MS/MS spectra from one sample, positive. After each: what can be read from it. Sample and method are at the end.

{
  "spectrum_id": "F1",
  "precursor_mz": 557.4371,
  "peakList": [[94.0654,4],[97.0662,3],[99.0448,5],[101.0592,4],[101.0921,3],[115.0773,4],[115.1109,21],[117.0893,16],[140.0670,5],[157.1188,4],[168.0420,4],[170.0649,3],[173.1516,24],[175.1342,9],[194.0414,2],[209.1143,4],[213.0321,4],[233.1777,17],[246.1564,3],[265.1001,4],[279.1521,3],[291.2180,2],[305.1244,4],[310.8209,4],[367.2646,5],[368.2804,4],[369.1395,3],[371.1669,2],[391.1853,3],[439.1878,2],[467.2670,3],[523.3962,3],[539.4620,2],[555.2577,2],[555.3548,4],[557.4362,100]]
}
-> Ion formula probably C30H62NaO7+. This ion alone may not settle the call. RT = 500 s

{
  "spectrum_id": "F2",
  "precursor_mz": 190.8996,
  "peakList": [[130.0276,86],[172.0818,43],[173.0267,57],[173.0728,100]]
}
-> Ion formula probably C3HClNaO2S2+. RT = 537 s

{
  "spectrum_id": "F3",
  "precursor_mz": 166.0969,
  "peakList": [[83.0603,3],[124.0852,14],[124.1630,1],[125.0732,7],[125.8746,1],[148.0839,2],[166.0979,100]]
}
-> Ion formula probably C8H12N3O+. A better scan would help confirm this. RT = 551 s

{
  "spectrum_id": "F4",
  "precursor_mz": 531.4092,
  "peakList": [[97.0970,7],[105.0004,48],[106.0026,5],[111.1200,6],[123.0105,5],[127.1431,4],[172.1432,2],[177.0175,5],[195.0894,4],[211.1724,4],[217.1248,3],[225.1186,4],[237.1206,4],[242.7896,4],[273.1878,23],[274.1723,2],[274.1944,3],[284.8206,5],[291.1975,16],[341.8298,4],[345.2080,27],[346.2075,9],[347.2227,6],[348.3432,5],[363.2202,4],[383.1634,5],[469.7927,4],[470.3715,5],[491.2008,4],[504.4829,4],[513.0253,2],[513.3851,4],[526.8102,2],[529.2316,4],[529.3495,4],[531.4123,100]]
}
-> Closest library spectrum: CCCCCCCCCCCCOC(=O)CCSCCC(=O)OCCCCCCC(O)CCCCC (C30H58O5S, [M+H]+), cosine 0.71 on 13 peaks; too weak to name it. RT = 535 s

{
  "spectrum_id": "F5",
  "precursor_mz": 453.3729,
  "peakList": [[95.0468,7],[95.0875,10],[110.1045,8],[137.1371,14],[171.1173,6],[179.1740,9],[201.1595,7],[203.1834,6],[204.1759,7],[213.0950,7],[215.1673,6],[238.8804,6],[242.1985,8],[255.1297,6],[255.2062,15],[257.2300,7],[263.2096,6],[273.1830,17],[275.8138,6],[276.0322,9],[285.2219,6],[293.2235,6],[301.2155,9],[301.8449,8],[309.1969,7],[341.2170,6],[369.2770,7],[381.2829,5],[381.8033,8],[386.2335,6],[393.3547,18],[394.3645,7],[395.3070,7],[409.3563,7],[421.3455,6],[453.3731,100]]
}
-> Ion C31H49O2+, likely [M+H]+ of C31H48O2; structure open. RT = 525 s

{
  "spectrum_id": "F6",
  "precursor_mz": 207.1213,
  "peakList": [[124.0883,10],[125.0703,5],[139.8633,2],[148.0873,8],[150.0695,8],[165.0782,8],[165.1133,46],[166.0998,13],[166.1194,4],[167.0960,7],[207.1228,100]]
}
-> Ion formula probably C8H16N4NaO+. This ion alone may not settle the call. RT = 552 s.
Annotated peaks: 125.0703 C6H9N2O+; 148.0873 C8H10N3+; 165.1133 C8H13N4+; 207.1228 C8H16N4NaO+ precursor

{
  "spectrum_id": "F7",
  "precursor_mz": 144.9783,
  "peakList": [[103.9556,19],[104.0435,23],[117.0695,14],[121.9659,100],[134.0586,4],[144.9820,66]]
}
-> Reads as inorganic or metal-containing ion. RT = 541 s

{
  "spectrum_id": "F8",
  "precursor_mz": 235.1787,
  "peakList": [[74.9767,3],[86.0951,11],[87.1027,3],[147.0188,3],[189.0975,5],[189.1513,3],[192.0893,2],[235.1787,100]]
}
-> Composition C14H23N2O+; not identified further. A better scan would help confirm this. RT = 512 s

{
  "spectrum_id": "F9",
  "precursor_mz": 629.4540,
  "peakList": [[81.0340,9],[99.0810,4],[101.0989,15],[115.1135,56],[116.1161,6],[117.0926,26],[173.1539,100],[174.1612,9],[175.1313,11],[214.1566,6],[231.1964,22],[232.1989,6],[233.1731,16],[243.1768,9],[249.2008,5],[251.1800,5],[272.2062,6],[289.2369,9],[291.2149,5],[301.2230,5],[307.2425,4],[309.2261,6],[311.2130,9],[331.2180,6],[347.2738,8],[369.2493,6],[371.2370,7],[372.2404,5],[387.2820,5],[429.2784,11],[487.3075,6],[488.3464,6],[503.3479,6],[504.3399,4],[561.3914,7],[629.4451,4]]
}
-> Low-mass fragments fit 174.1612 C8H20N3O+, 81.0340 C5H5O+. RT = 514 s

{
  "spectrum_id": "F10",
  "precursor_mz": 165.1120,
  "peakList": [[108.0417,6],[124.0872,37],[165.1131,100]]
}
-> Ion formula probably C8H13N4+. A better scan would help confirm this. RT = 577 s.
Annotated peaks: 108.0417 C4H4N4+•; 124.0872 C6H10N3+; 165.1131 C8H13N4+ precursor

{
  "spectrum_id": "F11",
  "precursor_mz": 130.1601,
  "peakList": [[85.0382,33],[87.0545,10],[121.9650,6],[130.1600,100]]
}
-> Ion formula probably C8H20N+. RT = 543 s

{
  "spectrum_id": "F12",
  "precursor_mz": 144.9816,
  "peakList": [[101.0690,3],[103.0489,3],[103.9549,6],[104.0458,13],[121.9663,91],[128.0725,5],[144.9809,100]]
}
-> Ion formula probably C2H7ClO3P+. A better scan would help confirm this. Much of the strong signal is not assigned to this ion. RT = 587 s

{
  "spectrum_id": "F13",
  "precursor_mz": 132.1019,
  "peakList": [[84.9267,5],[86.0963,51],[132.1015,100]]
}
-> Ion C6H14NO2+, likely [M+H]+ of C6H13NO2; structure open. A better scan would help confirm this. RT = 520 s.
Annotated peaks: 86.0963 C5H12N+; 132.1015 C6H14NO2+ precursor
Chance of each structure for C6H13NO2 [M+H]+: 0.28 Isoleucine, CCC(C)C(N)C(=O)O; 0.04 Leucine, CC(C)CC(N)C(=O)O; 0.68 something else

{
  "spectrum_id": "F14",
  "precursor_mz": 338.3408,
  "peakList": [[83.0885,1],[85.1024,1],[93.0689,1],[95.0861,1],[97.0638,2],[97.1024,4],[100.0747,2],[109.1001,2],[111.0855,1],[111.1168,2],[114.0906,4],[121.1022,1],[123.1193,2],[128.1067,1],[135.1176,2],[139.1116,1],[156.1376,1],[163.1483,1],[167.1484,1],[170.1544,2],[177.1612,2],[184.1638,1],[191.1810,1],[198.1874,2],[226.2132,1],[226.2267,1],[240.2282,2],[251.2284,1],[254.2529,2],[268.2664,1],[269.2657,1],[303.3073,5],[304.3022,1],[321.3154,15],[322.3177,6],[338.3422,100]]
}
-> Tentatively the lipid FA 22:1 amide (C22H43NO, [M+H]+). RT = 498 s.
Annotated peaks: 93.0689 C7H9+; 95.0861 C7H11+; 97.0638 C6H9O+; 100.0747 C5H10NO+; 109.1001 C8H13+; 111.1168 C8H15+; 114.0906 C6H12NO+; 121.1022 C9H13+; 128.1067 C7H14NO+; 135.1176 C10H15+; 139.1116 C9H15O+; 156.1376 C9H18NO+; 163.1483 C12H19+; 170.1544 C10H20NO+; 321.3154 C22H41O+; 338.3422 C22H44NO+ precursor

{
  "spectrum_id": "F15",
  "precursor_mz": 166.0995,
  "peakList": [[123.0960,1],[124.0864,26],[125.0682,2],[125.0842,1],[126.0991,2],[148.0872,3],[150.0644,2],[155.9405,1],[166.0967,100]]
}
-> Ion C8H12N3O+, likely [M+H]+ of C8H11N3O; structure open. RT = 548 s.
Annotated peaks: 124.0864 C6H10N3+; 148.0872 C8H10N3+; 166.0967 C8H12N3O+ precursor
Chance of each structure for C8H11N3O [M+H]+: 0.05 CC(=O)Nc1ccc(C)c(N)n1 (in silico); 0.05 CC(=O)Nc1nc(N)ccc1C (in silico); 0.90 something else

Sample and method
Species: Homo sapiens
Instrument: maXis
Preparation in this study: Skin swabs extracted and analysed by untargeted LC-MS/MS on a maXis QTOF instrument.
Clinical group: healthy
Material: skin swab
Study: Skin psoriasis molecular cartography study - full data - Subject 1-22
